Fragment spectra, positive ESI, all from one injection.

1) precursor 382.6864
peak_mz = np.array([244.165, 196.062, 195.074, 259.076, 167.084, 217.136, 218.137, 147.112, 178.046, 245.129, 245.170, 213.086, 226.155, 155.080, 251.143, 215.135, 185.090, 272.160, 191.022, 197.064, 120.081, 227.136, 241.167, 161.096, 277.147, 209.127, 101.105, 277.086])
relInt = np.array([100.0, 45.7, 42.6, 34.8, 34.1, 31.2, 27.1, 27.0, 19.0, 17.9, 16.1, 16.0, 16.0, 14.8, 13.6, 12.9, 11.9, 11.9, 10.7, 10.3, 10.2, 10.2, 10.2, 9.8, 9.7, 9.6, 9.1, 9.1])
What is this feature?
Low-mass fragments fit 147.112 C6H15N2O2+, 120.081 C8H10N+. Retention 2.4 min.

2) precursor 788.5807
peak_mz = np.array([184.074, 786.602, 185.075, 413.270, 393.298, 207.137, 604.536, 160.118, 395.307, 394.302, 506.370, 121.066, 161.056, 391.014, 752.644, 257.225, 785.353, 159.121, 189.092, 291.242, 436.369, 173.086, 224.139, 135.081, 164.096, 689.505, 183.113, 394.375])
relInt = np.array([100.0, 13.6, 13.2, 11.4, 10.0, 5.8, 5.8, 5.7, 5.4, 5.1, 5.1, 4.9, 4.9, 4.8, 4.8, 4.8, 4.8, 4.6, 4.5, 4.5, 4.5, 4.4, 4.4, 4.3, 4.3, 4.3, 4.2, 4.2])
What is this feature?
Peaks explained: 413.270 C26H37O4+, 393.298 C24H41O4+, 257.225 C19H29+, 207.137 C13H19O2+, 184.074 C5H15NO4P+, 183.113 C7H20O3P+. Ion C43H83NO9P+, likely [M+H]+ of C43H82NO9P; structure open. (p = 0.74). Retention 8.4 min.

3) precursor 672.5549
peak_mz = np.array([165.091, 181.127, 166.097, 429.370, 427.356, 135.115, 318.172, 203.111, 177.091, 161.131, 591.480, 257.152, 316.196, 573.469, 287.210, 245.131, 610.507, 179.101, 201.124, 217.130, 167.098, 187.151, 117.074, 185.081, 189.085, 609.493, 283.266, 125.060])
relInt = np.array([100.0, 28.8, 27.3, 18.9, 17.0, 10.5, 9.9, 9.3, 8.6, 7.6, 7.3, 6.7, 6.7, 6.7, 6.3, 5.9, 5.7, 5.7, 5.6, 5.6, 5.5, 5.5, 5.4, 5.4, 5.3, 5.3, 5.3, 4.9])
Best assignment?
Tentative composition C42H74NO5+. (p = 0.81). Retention 9.6 min.

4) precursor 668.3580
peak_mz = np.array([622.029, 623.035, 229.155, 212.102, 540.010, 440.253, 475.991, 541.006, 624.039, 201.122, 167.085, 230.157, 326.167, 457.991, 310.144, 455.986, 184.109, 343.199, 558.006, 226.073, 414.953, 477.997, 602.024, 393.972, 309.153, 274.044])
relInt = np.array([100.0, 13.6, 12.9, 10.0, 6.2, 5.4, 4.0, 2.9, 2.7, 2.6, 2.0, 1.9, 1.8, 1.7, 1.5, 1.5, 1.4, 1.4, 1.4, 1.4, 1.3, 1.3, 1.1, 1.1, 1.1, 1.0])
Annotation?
Ion C30H50N7O10+, likely [M+H]+ of C30H49N7O10; structure open. Much of the strong signal is not assigned to this ion. Retention 3.1 min.

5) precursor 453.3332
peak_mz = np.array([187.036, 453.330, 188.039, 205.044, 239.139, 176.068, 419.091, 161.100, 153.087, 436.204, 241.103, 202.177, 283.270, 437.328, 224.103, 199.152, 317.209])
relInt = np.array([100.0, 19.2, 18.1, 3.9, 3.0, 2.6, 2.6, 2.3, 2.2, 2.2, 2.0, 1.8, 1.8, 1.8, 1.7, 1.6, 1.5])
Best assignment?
Tentative composition C28H46NaO3+. Another ion of the same compound would help confirm this. (p = 0.70). Retention 9.2 min.

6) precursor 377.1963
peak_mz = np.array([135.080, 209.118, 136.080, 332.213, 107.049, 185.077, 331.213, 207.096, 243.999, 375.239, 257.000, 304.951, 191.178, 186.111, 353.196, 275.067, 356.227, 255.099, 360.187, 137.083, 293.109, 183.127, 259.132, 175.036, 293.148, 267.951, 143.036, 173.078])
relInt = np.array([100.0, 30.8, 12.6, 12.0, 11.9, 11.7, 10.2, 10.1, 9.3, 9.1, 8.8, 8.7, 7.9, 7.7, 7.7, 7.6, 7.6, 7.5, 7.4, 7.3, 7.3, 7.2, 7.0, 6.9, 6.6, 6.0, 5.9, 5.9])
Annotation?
Likely Bisphenol A bis(2,3-dihydroxypropyl) ether, CC(C)(c1ccc(OCC(O)CO)cc1)c1ccc(OCC(O)CO)cc1 (C21H28O6, [M+H]+). (p = 0.85). Retention 4.0 min.
Possible structures for C21H28O6 [M+H]+ (probability): Bisphenol A bis(2,3-dihydroxypropyl) ether, CC(C)(c1ccc(OCC(O)CO)cc1)c1ccc(OCC(O)CO)cc1: 0.85 | something else: 0.15

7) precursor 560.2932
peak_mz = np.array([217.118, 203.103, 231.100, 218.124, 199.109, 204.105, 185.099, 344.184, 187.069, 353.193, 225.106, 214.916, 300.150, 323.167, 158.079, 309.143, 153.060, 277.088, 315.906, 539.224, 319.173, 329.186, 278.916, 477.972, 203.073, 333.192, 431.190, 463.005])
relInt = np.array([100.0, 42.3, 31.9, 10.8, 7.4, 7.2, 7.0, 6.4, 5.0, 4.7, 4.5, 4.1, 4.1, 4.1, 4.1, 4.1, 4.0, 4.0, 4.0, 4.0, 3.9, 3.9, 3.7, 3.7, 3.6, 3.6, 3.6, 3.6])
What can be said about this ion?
Peaks explained: 309.143 C15H21N2O5+, 231.100 C14H15O3+, 217.118 C9H17N2O4+, 203.103 C8H15N2O4+. Tentative composition C24H42N5O10+. (p = 0.57). Retention 2.6 min.
Possible structures for C24H41N5O10 [M+H]+ (probability): CCC(C)C(NC(=O)C(CCC(=O)O)NC(=O)C(N)C(C)O)C(=O)N1CCCC1C(=O)NC(C(=O)O)C(C)O (in silico): 0.10 | something else: 0.90

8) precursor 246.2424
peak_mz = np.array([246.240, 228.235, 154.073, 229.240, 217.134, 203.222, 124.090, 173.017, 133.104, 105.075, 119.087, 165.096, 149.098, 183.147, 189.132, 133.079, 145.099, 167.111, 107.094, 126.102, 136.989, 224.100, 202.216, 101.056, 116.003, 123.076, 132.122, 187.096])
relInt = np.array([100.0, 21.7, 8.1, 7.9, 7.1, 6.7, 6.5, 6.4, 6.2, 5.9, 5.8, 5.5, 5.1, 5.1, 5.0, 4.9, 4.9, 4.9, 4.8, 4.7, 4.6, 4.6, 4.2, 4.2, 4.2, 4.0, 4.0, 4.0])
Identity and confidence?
Unassigned. Retention 4.3 min.

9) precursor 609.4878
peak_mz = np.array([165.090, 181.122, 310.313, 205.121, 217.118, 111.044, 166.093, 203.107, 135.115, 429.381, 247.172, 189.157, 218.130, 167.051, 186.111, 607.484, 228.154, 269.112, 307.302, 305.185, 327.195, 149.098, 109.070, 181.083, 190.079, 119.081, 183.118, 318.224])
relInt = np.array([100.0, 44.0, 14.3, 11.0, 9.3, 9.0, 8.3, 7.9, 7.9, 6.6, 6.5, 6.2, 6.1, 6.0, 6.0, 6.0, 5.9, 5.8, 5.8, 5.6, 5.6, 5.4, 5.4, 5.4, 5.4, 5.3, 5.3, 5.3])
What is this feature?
Main product ions: 327.195 C21H27O3+, 203.107 C13H15O2+, 181.122 C11H17O2+, 165.090 C10H13O2+, 111.044 C6H7O2+. Tentative composition C40H65O4+. (p = 0.80). Retention 9.6 min.

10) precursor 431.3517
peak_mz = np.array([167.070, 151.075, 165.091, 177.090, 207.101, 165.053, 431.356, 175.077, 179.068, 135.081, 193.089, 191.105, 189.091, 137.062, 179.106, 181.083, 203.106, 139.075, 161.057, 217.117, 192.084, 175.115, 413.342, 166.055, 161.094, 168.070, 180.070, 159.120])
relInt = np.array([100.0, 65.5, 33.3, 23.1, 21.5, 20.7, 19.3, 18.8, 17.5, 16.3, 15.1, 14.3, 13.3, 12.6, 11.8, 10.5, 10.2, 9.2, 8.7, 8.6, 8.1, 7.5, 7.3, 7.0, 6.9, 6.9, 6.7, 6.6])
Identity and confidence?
Tentative composition C28H47O3+. (p = 0.72). Retention 9.2 min.
Possible structures for C28H46O3 [M+H]+ (probability): CC1=C(C)C2=C(CCC(C)(CCCC(C)CCCC(C)CCCC(C)C)O2)C(=O)C1=O: 0.11 | CC(=CCC1=C(O)C(C)=C(C)C(=O)C1=O)CCCC(C)CCCC(C)CCCC(C)C: 0.06 | Cc1c(O)cc2c(c1C)OC(C)(CCCC(C)CCCC(C)CCCC(C)C)CC2=O: 0.05 | Cc1c(O)cc2c(c1C=O)OC(C)(CCCC(C)CCCC(C)CCCC(C)C)CC2: 0.03 | something else: 0.75

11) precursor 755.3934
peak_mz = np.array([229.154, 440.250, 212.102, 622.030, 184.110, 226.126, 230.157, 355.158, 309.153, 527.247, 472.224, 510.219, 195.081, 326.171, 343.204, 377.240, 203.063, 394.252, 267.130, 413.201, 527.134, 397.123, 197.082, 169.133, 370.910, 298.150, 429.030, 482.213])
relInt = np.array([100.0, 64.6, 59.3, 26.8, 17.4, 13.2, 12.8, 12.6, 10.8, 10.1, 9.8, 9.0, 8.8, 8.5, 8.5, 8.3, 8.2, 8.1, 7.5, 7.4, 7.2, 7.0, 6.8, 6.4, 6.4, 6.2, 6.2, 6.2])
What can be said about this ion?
Ion C33H55N8O12+, likely [M+H]+ of C33H54N8O12; structure open. This scan alone may not settle the call. (p = 0.75). Retention 3.2 min.

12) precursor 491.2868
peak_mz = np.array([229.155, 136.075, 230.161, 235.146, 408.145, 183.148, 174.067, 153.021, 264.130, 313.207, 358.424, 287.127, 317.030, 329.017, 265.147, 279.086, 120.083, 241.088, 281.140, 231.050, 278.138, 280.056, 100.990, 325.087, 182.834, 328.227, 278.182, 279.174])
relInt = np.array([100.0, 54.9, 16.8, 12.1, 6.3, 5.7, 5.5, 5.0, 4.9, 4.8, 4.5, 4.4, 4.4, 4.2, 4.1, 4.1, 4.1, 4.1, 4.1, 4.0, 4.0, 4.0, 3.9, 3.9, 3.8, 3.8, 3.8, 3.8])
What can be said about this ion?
Ion C25H39N4O6+, likely [M+H]+ of C25H38N4O6; structure open. (p = 0.73). Retention 3.1 min.
Possible structures for C25H38N4O6 [M+H]+ (probability): tyrosyl-l-valyl-l-prolyl-l-leucine, CC(C)CC(NC(=O)C1CCCN1C(=O)C(NC(=O)C(N)Cc1ccc(O)cc1)C(C)C)C(=O)O: 0.29 | CCC(C)C(NC(=O)C1CCCN1C(=O)C(NC(=O)C(N)Cc1ccc(O)cc1)C(C)C)C(=O)O (in silico): 0.03 | something else: 0.68

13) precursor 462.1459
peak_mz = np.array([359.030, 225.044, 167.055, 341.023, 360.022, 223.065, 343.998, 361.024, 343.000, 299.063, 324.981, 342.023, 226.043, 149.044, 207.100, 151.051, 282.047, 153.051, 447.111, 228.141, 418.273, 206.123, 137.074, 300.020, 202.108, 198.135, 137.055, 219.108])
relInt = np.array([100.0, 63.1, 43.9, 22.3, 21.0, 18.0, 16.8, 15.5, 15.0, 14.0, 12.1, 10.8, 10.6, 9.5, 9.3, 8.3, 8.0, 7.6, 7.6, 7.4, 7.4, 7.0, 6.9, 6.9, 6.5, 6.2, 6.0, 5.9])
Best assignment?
Likely siloxane background ion. (p = 0.95). Retention 9.1 min.

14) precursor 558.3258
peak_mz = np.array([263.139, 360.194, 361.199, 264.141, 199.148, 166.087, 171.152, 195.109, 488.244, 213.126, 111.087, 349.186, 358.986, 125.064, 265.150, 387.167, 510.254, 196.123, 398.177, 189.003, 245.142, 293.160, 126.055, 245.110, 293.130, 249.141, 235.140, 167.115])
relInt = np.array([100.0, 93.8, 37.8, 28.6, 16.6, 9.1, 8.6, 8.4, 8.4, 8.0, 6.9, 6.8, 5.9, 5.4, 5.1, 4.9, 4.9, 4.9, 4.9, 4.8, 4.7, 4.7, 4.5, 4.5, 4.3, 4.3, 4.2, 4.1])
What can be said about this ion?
[M+H]+ of C29H43N5O6; a weak lead is CC(C)C(N)C(=O)NC(C(=O)N1CCCC1C(=O)N1CCCC1C(=O)NC(Cc1ccccc1)C(=O)O)C(C)C or something close to it. This scan alone may not settle the call. (p = 0.58). Retention 3.4 min.
Possible structures for C29H43N5O6 [M+H]+ (probability): CC(C)C(N)C(=O)NC(C(=O)N1CCCC1C(=O)N1CCCC1C(=O)NC(Cc1ccccc1)C(=O)O)C(C)C: 0.58 | something else: 0.42

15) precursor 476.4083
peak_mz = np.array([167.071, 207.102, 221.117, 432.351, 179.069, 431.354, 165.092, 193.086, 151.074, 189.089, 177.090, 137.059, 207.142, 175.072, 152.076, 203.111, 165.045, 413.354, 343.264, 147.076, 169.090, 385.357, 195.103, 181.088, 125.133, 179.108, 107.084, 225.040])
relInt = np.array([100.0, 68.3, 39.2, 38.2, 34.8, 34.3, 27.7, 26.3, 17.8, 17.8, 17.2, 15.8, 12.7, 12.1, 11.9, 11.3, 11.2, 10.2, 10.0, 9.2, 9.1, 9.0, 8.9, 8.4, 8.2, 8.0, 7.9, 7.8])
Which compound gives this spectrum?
Tentative composition C30H54NO3+. Retention 9.1 min.

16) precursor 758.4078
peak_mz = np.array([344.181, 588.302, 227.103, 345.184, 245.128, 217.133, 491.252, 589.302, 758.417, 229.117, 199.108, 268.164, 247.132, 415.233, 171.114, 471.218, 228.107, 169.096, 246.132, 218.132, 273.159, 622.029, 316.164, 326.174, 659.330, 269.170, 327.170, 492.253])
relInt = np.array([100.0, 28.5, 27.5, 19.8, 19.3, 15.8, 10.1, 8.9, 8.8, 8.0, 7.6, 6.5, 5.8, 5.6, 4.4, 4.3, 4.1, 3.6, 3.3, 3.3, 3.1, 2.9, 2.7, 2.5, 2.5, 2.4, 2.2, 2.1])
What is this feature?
Ion C37H56N7O10+, likely [M+H]+ of C37H55N7O10; structure open. (p = 0.88). Retention 3.5 min.
Possible structures for C37H55N7O10 [M+H]+ (probability): CC(NC(=O)C(N)C(C)C)C(=O)N1CCCC1C(=O)NC(Cc1ccccc1)C(=O)N1CCCC1C(=O)NC(CCC(=O)O)C(=O)NC(C(=O)O)C(C)C (in silico): 0.22 | something else: 0.78

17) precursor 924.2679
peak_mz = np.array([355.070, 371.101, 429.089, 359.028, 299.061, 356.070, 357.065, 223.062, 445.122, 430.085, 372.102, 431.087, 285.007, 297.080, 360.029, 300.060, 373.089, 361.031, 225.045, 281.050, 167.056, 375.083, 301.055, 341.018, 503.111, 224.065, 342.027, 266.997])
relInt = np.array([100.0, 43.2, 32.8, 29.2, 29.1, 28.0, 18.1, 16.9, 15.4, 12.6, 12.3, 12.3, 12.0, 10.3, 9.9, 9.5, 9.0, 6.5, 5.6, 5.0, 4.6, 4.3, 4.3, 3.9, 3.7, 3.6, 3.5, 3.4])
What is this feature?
Likely siloxane background ion. (p = 0.95). Retention 9.9 min.

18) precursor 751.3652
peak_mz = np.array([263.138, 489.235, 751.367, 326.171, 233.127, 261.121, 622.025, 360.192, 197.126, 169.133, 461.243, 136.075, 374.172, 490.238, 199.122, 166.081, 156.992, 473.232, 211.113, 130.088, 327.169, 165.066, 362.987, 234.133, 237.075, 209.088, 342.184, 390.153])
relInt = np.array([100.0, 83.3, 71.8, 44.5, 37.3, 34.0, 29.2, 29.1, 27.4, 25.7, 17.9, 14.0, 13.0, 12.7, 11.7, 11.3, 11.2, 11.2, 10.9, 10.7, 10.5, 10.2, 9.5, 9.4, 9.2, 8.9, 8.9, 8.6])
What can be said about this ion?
[M+H]+ of C38H50N6O10; probably CC(C)C(NC(=O)C1CCCN1C(=O)C(N)Cc1ccc(O)cc1)C(=O)NC(CCC(=O)O)C(=O)N1CCCC1C(=O)NC(Cc1ccccc1)C(=O)O or a near isomer. Likely class: Carboxylic acids and derivatives. (p = 0.75). Retention 3.4 min.
Possible structures for C38H50N6O10 [M+H]+ (probability): CC(C)C(NC(=O)C1CCCN1C(=O)C(N)Cc1ccc(O)cc1)C(=O)NC(CCC(=O)O)C(=O)N1CCCC1C(=O)NC(Cc1ccccc1)C(=O)O: 0.75 | something else: 0.25

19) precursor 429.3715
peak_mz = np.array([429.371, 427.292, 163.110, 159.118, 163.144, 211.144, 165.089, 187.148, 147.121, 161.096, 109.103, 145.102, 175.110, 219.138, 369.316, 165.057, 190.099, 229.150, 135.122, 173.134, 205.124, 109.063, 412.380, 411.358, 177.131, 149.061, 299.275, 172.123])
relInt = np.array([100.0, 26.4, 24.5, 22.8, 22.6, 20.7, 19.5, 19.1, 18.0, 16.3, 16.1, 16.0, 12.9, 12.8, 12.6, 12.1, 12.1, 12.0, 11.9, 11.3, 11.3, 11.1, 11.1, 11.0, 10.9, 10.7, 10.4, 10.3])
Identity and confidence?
Tentative composition C29H49O2+. This scan alone may not settle the call. Retention 8.6 min.

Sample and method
Acquired on: maXis
Run type: blank
Method: maXis Q-TOF, C18, positive ESI
Title: 3DAtta texana fungus garden
Tags: Atta texana, Fungus-growing Atta texana
Repository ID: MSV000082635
